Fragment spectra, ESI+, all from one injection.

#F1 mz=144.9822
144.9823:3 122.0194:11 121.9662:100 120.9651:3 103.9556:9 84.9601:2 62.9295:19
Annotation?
Reads as inorganic or metal-containing ion. Eluted at 7.9 min.

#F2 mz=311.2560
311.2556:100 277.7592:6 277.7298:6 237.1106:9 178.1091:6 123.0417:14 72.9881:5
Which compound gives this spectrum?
Tentatively the lipid MG O-14:0 (C17H36O3, [M+Na]+). Eluted at 7.5 min.

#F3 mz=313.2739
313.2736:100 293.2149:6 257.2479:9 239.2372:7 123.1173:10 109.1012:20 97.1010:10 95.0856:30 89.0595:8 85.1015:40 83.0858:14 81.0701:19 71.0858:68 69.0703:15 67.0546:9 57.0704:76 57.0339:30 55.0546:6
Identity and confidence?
Tentatively the lipid MG 16:0 (C19H38O4, [M+H-H2O]+). Eluted at 7.8 min.
Assigned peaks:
m/z 55.0546 C4H7+
m/z 57.0339 C3H5O+
m/z 57.0704 C4H9+
m/z 67.0546 C5H7+
m/z 69.0703 C5H9+
m/z 71.0858 C5H11+
m/z 81.0701 C6H9+
m/z 83.0858 C6H11+
m/z 85.1015 C6H13+
m/z 95.0856 C7H11+
m/z 97.1010 C7H13+
m/z 109.1012 C8H13+
m/z 123.1173 C9H15+ loss of C10H22O3
m/z 239.2372 C16H31O+ loss of C3H6O2
m/z 257.2479 C16H33O2+ loss of C3H4O
m/z 313.2736 precursor

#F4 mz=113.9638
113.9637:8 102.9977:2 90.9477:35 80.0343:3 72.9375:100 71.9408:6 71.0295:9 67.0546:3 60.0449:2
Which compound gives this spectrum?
Reads as iron adduct ion (FeC2H4NO+). Eluted at 8.4 min.

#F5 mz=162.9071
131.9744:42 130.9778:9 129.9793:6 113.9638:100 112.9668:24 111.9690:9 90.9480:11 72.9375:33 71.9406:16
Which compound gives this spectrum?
Reads as inorganic or metal-containing ion. Eluted at 8.1 min.

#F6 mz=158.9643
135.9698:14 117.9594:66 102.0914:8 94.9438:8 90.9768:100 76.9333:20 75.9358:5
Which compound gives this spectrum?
Reads as inorganic or metal-containing ion. Eluted at 8.2 min.

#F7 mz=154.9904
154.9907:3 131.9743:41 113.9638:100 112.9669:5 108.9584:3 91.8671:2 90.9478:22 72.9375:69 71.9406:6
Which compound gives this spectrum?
Reads as inorganic or metal-containing ion. Eluted at 7.6 min.

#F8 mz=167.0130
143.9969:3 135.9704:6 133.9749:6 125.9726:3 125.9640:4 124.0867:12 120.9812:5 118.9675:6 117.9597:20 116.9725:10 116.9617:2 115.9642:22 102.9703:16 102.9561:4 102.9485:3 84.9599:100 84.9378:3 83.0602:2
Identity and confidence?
Reads as inorganic or metal-containing ion. Eluted at 7.8 min.

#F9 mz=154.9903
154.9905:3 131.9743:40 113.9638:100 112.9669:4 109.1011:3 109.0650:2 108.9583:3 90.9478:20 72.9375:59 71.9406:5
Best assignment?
Reads as inorganic or metal-containing ion. Eluted at 8.1 min.

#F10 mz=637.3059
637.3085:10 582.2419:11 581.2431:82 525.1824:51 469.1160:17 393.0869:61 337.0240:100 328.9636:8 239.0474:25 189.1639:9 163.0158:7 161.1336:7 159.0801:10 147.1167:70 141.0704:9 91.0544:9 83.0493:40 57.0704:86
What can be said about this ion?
Best ion formula, uncertain: C33H51O8P2+. Eluted at 8.1 min.
Assigned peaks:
m/z 57.0704 C4H9+
m/z 83.0493 C5H7O+
m/z 91.0544 C7H7+
m/z 141.0704 C11H9+
m/z 147.1167 C11H15+
m/z 159.0801 C11H11O+
m/z 161.1336 C12H17+
m/z 163.0158 C5H8O4P+
m/z 189.1639 C14H21+
m/z 239.0474 C11H12O4P+
m/z 337.0240 C11H15O8P2+
m/z 393.0869 C15H23O8P2+
m/z 525.1824 C25H35O8P2+ loss of C8H16
m/z 581.2431 C29H43O8P2+ loss of C4H8
m/z 637.3085 precursor
Chance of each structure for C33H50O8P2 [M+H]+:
CC(C)(C)c1ccc(OP2(=O)OCC3(CO2)COP(=O)(Oc2ccc(C(C)(C)C)cc2C(C)(C)C)OC3)c(C(C)(C)C)c1: 49%
none of these: 51%

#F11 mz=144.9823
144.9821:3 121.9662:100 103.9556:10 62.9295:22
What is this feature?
Reads as inorganic or metal-containing ion. Eluted at 8.4 min.

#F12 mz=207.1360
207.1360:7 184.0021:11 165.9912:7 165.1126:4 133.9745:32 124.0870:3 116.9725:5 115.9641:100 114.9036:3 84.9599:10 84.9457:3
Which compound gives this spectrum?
Best ion formula, uncertain: C11H20NaO2+. This ion alone may not settle the call. Much of the strong signal is not assigned to this ion. Eluted at 8.0 min.

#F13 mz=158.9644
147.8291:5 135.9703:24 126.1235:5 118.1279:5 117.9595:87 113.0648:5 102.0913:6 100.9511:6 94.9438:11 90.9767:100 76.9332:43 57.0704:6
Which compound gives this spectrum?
Reads as inorganic or metal-containing ion. Eluted at 7.7 min.

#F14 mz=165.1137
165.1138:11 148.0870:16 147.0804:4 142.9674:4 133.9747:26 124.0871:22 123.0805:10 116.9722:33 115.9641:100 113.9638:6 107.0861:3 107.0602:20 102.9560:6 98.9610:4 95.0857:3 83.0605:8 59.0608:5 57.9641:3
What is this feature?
Best ion formula, uncertain: C8H13N4+. Much of the strong signal is not assigned to this ion. Eluted at 8.0 min.

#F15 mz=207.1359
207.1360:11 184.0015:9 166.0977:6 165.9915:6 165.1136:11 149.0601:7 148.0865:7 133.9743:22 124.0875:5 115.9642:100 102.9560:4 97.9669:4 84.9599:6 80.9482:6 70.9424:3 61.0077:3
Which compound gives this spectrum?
Ion formula C11H20NaO2+; adduct and structure open. This ion alone may not settle the call. Much of the strong signal is not assigned to this ion. Eluted at 8.5 min.

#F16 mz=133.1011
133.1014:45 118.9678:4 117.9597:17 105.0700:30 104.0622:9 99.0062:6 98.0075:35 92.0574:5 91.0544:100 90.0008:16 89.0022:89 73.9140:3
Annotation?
Ion formula C10H13+; adduct and structure open. Eluted at 7.4 min.

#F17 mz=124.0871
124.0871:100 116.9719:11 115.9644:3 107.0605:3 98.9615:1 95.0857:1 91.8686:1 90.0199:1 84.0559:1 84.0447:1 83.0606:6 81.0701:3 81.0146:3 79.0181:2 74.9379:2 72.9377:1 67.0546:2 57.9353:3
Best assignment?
Ion formula C6H10N3+; adduct and structure open. Eluted at 8.1 min.

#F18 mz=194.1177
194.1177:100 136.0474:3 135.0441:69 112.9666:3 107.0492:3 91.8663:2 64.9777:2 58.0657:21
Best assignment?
Tentatively (4-carboxyphenyl)methyl-trimethylazanium, C[N+](C)(C)Cc1ccc(C(=O)O)cc1 (C11H16NO2, [M]+). Eluted at 7.5 min.
Assigned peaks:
m/z 58.0657 C3H8N+ loss of C8H8O2
m/z 107.0492 C7H7O+ loss of C4H9NO
m/z 135.0441 C8H7O2+ loss of C3H9N
m/z 194.1177 precursor
Chance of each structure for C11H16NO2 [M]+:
(4-carboxyphenyl)methyl-trimethylazanium, C[N+](C)(C)Cc1ccc(C(=O)O)cc1: 57%
(3-carboxyphenyl)methyl-trimethylazanium, C[N+](C)(C)Cc1cccc(C(=O)O)c1: 6%
none of these: 37%

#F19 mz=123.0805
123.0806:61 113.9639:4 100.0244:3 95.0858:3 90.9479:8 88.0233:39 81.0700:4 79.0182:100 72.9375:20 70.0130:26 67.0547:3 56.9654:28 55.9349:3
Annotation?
Likely formula C8H10O ([M+H]+, ion C8H11O+). Eluted at 7.6 min.

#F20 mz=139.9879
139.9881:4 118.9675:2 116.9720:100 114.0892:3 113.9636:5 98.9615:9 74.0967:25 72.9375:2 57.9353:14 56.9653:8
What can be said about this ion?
Reads as inorganic or metal-containing ion. This scan alone may not settle the call. Eluted at 7.8 min.

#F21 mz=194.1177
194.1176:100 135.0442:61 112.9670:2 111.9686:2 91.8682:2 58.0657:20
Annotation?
Tentatively (4-carboxyphenyl)methyl-trimethylazanium, C[N+](C)(C)Cc1ccc(C(=O)O)cc1 (C11H16NO2, [M]+). Eluted at 8.5 min.
Assigned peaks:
m/z 58.0657 C3H8N+ loss of C8H8O2
m/z 135.0442 C8H7O2+ loss of C3H9N
m/z 194.1176 precursor
Chance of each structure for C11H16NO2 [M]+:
(4-carboxyphenyl)methyl-trimethylazanium, C[N+](C)(C)Cc1ccc(C(=O)O)cc1: 58%
(3-carboxyphenyl)methyl-trimethylazanium, C[N+](C)(C)Cc1cccc(C(=O)O)c1: 6%
none of these: 36%

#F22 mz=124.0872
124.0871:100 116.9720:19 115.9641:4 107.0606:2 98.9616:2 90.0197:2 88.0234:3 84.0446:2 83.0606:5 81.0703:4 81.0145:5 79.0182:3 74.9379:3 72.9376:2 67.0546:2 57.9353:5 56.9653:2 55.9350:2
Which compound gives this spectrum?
Likely formula C6H9N3 ([M+H]+, ion C6H10N3+). Eluted at 7.6 min.

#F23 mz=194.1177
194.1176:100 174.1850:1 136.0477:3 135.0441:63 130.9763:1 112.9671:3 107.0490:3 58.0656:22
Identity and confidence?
Tentatively (4-carboxyphenyl)methyl-trimethylazanium, C[N+](C)(C)Cc1ccc(C(=O)O)cc1 (C11H16NO2, [M]+). Eluted at 8.0 min.
Assigned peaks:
m/z 58.0656 C3H8N+ loss of C8H8O2
m/z 107.0490 C7H7O+ loss of C4H9NO
m/z 135.0441 C8H7O2+ loss of C3H9N
m/z 194.1176 precursor
Chance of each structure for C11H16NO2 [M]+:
(4-carboxyphenyl)methyl-trimethylazanium, C[N+](C)(C)Cc1ccc(C(=O)O)cc1: 58%
(3-carboxyphenyl)methyl-trimethylazanium, C[N+](C)(C)Cc1cccc(C(=O)O)c1: 6%
none of these: 36%

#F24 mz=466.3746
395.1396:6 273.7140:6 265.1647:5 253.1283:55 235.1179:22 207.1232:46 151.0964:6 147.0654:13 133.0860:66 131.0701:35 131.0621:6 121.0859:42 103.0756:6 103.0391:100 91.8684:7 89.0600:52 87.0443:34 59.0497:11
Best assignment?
Likely formula C24H48O7 ([M+NH4]+, ion C24H52NO7+). Eluted at 7.8 min.
Assigned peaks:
m/z 59.0497 C3H7O+
m/z 87.0443 C4H7O2+
m/z 103.0391 C4H7O3+
m/z 103.0756 C5H11O2+
m/z 121.0859 C5H13O3+
m/z 131.0701 C6H11O3+
m/z 147.0654 C6H11O4+
m/z 151.0964 C6H15O4+
m/z 207.1232 C9H19O5+
m/z 235.1179 C10H19O6+
m/z 253.1283 C10H21O7+
m/z 265.1647 C12H25O6+

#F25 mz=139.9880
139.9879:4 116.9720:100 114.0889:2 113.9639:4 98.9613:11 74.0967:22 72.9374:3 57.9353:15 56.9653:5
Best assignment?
Reads as inorganic or metal-containing ion. Eluted at 8.3 min.

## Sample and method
Species: Pseudomonas psychrophila
Acquired on: Q Exactive
Study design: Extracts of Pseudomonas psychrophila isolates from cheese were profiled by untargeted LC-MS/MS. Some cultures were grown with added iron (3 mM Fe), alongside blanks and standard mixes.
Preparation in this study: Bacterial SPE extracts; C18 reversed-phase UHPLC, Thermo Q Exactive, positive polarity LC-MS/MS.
Sample metadata: method: C18 RP, positive, Q Exactive
Data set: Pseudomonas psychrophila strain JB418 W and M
